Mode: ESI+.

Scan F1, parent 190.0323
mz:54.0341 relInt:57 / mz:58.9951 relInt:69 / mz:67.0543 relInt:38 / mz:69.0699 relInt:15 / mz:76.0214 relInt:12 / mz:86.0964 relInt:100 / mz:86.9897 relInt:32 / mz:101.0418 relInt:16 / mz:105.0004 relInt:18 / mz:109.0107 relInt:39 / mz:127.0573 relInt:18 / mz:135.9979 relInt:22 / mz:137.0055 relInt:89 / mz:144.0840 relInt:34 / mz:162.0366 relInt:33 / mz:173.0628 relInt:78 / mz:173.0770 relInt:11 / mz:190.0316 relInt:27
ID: Ion formula C10H8NOS+; adduct and structure open. A better scan would help confirm this. RT = 3.8 min.
Chance of each structure: 2-(2-cyanoethylsulfanyl)benzoic acid, N#CCCSc1ccccc1C(=O)O as [M+H-H2O]+ 0.30; 4-oxo-2,3-dihydrothiochromene-3-carbonitrile, N#CC1CSc2ccccc2C1=O as [M+H]+ 0.04; other 0.66
Peak formulas, by exact mass: 190.0316: C10H8NOS+ (precursor); 162.0366: C9H8NS+ (loss of CO); 137.0055: C7H5OS+ (loss of C3H3N); 135.9979: C7H4OS+•; 109.0107: C6H5S+ (loss of C4H3NO); 86.9897: C3H3OS+; 58.9951: C2H3S+; 54.0341: C3H4N+

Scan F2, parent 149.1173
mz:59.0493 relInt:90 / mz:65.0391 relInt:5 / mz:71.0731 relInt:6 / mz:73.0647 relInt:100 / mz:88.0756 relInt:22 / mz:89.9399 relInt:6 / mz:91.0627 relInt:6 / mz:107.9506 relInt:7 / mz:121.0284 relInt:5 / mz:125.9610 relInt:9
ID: Likely formula C7H16O3 ([M+H]+, ion C7H17O3+). RT = 3.8 min.
Peak formulas, by exact mass: 73.0647: C4H9O+ (loss of C3H8O2); 65.0391: C5H5+ (loss of C2H12O3); 59.0493: C3H7O+ (loss of C4H10O2)

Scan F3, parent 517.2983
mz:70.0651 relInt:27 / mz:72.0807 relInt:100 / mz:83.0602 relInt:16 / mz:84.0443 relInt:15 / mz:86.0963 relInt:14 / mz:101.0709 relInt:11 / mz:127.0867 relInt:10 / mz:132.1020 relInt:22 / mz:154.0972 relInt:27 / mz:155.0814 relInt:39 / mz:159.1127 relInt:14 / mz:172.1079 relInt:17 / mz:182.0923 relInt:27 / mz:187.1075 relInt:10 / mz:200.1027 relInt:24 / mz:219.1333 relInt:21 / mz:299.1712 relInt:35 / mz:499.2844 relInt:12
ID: Likely formula C22H40N6O8 ([M+H]+, ion C22H41N6O8+). Likely class: Carboxylic acids and derivatives. RT = 4.0 min.
Chance of each structure for C22H40N6O8 [M+H]+: CC(C)CC(NC(=O)C(CO)NC(=O)C(NC(=O)C(C)NC(=O)C(N)CCC(N)=O)C(C)C)C(=O)O (in silico) 0.12; other 0.88
Peak formulas, by exact mass: 299.1712: C13H23N4O4+; 219.1333: C9H19N2O4+; 200.1027: C8H14N3O3+; 187.1075: C8H15N2O3+; 182.0923: C8H12N3O2+; 172.1079: C7H14N3O2+; 159.1127: C7H15N2O2+; 155.0814: C7H11N2O2+; 154.0972: C7H12N3O+; 132.1020: C6H14NO2+; 127.0867: C6H11N2O+; 101.0709: C4H9N2O+; 86.0963: C5H12N+; 84.0443: C4H6NO+; 83.0602: C4H7N2+; 72.0807: C4H10N+; 70.0651: C4H8N+

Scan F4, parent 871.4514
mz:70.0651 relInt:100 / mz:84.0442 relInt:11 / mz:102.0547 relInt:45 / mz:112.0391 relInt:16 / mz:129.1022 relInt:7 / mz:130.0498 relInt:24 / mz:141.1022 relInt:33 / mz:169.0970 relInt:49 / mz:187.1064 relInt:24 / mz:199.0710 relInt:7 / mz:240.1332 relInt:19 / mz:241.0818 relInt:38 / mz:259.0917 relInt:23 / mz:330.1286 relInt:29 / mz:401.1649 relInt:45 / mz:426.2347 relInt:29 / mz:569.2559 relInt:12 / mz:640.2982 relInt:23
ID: Small ions: 169.0970 C8H13N2O2+, 141.1022 C7H13N2O+, 130.0498 C5H8NO3+, 129.1022 C6H13N2O+, 112.0391 C5H6NO2+, 102.0547 C4H8NO2+, 84.0442 C4H6NO+, 70.0651 C4H8N+. RT = 3.6 min

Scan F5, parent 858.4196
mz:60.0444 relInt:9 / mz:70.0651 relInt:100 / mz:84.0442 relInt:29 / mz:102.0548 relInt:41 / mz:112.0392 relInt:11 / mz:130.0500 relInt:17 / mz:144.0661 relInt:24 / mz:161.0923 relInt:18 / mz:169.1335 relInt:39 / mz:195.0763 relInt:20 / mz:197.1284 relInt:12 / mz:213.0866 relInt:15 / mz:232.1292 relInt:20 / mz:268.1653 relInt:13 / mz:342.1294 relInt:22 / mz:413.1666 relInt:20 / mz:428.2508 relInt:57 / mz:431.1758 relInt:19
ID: Likely formula C36H59N9O15 ([M+H]+, ion C36H60N9O15+). Likely class: Polypeptides. RT = 3.8 min.
Peak formulas, by exact mass: 268.1653: C13H22N3O3+; 232.1292: C9H18N3O4+; 213.0866: C9H13N2O4+; 197.1284: C10H17N2O2+; 195.0763: C9H11N2O3+; 169.1335: C9H17N2O+; 161.0923: C6H13N2O3+; 144.0661: C6H10NO3+; 130.0500: C5H8NO3+; 112.0392: C5H6NO2+; 102.0548: C4H8NO2+; 84.0442: C4H6NO+; 70.0651: C4H8N+; 60.0444: C2H6NO+

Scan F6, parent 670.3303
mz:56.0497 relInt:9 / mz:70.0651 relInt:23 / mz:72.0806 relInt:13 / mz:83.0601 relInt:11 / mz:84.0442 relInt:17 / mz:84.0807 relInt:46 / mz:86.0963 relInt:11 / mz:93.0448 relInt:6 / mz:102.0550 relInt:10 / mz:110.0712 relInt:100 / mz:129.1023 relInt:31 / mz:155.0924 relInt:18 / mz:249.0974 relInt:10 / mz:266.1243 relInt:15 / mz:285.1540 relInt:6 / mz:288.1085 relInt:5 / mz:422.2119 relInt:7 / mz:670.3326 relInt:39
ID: Likely formula C28H47N9O8S ([M+H]+, ion C28H48N9O8S+). RT = 3.6 min.
Peak formulas, by exact mass: 670.3326: C28H48N9O8S+ (precursor); 285.1540: C11H25O8+; 266.1243: C11H16N5O3+; 155.0924: C6H11N4O+; 129.1023: C6H13N2O+; 110.0712: C5H8N3+; 102.0550: C4H8NO2+; 93.0448: C5H5N2+; 86.0963: C5H12N+; 84.0807: C5H10N+; 84.0442: C4H6NO+; 83.0601: C4H7N2+; 72.0806: C4H10N+; 70.0651: C4H8N+; 56.0497: C3H6N+

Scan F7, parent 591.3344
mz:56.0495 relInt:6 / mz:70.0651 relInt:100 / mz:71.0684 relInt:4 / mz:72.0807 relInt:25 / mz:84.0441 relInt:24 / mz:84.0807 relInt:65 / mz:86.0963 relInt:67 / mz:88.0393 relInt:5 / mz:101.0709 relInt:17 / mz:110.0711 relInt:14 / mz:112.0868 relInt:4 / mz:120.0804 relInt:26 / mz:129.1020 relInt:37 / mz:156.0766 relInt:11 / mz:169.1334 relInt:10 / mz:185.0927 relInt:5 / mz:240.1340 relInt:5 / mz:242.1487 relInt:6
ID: Tentative composition C25H47N6O10+. Another ion of the same compound would help confirm this. RT = 4.1 min.
Peak formulas, by exact mass: 240.1340: C11H18N3O3+; 185.0927: C8H13N2O3+; 169.1334: C9H17N2O+; 156.0766: C6H10N3O2+; 129.1020: C6H13N2O+; 120.0804: C8H10N+; 112.0868: C5H10N3+; 110.0711: C5H8N3+; 101.0709: C4H9N2O+; 88.0393: C3H6NO2+; 86.0963: C5H12N+; 84.0807: C5H10N+; 84.0441: C4H6NO+; 72.0807: C4H10N+; 70.0651: C4H8N+; 56.0495: C3H6N+

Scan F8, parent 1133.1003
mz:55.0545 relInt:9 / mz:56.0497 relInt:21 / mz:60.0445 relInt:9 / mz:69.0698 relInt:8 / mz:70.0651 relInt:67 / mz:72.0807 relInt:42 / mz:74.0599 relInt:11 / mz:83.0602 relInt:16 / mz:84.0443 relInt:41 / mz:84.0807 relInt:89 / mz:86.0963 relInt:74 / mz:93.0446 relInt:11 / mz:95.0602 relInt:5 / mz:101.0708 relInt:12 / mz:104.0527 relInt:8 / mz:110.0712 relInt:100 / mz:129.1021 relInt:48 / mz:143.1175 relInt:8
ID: Small ions: 143.1175 C7H15N2O+, 129.1021 C6H13N2O+, 110.0712 C5H8N3+, 101.0708 C4H9N2O+, 95.0602 C5H7N2+, 93.0446 C5H5N2+, 86.0963 C5H12N+, 84.0807 C5H10N+, 84.0443 C4H6NO+, 83.0602 C4H7N2+, 74.0599 C3H8NO+, 72.0807 C4H10N+, 70.0651 C4H8N+, 69.0698 C5H9+, 60.0445 C2H6NO+, 56.0497 C3H6N+, 55.0545 C4H7+. RT = 4.2 min

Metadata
Organism: Mus musculus
Instrument: Q Exactive
Preparation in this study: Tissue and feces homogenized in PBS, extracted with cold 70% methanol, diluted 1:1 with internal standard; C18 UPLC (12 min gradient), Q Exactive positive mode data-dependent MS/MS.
Material: ileum
Extract: 70% methanol
Data set: BAAT knockout mouse metabolome
Repository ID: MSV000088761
